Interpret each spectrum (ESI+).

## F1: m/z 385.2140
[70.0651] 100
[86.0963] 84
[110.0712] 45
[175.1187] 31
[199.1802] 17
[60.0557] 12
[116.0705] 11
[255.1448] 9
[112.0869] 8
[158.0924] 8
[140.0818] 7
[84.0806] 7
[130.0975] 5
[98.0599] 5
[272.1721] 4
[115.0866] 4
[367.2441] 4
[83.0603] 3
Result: Fragments with one fitting formula: 158.0924 C6H12N3O2+, 140.0818 C6H10N3O+, 116.0705 C5H10NO2+, 112.0869 C5H10N3+, 110.0712 C5H8N3+, 86.0963 C5H12N+, 84.0806 C5H10N+, 70.0651 C4H8N+. Possible markers: 110.0712 (histidine immonium), 86.0963 (leucine or isoleucine immonium), 70.0651 (proline immonium). Eluted at 79 s.

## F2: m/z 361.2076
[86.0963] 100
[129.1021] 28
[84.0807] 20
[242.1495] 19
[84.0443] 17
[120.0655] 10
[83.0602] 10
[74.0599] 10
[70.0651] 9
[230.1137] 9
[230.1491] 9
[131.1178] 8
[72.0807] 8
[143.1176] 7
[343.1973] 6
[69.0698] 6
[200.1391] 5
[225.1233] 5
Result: [M+H]+ of C15H28N4O6; a weak lead is Leu-Gln-Thr, CC(C)CC(N)C(=O)NC(CCC(N)=O)C(=O)NC(C(=O)O)C(C)O or something close to it. Eluted at 86 s.
Possible structures for C15H28N4O6 [M+H]+ (probability): 0.29 Leu-Gln-Thr, CC(C)CC(N)C(=O)NC(CCC(N)=O)C(=O)NC(C(=O)O)C(C)O | 0.05 Leu-Thr-Gln, CC(C)CC(N)C(=O)NC(C(=O)NC(CCC(N)=O)C(=O)O)C(C)O | 0.05 Ile-Gln-Thr, CCC(C)C(N)C(=O)NC(CCC(N)=O)C(=O)NC(C(=O)O)C(C)O | 0.61 none of these
Annotated peaks: 69.0698: C5H9+ | 70.0651: C4H8N+ | 72.0807: C4H10N+ | 74.0599: C3H8NO+ | 83.0602: C4H7N2+ | 84.0443: C4H6NO+ | 84.0807: C5H10N+ | 86.0963: C5H12N+ | 120.0655: C4H10NO3+ | 129.1021: C6H13N2O+ | 131.1178: C6H15N2O+ | 143.1176: C7H15N2O+ | 200.1391: C9H18N3O2+ | 225.1233: C11H17N2O3+ | 230.1137: C9H16N3O4+ | 230.1491: C10H20N3O3+ | 242.1495: C11H20N3O3+ | 343.1973: C15H27N4O5+

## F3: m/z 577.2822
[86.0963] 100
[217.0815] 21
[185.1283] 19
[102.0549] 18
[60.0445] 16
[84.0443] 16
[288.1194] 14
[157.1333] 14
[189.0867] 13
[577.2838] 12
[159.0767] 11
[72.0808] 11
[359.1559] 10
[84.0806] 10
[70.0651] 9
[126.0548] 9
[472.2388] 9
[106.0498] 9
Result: Fragments with one fitting formula: 159.0767 C6H11N2O3+, 157.1333 C8H17N2O+, 126.0548 C6H8NO2+, 106.0498 C3H8NO3+, 102.0549 C4H8NO2+, 86.0963 C5H12N+, 84.0806 C5H10N+, 84.0443 C4H6NO+, 72.0808 C4H10N+, 70.0651 C4H8N+, 60.0445 C2H6NO+. Possible markers: 86.0963 (leucine or isoleucine immonium), 84.0443 (glutamate or glutamine fragment). Ranked ion formulas (unconfirmed): C23H41N6O11+ 0.27. Eluted at 80 s.

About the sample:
Sample origin: Mus musculus
Acquired on: Q Exactive
Extract: 70% methanol
Genotype: wild type
Material: duodenum
Data set: BAAT knockout mouse metabolome
Keywords: Mouse, bile acid, BAAT
MassIVE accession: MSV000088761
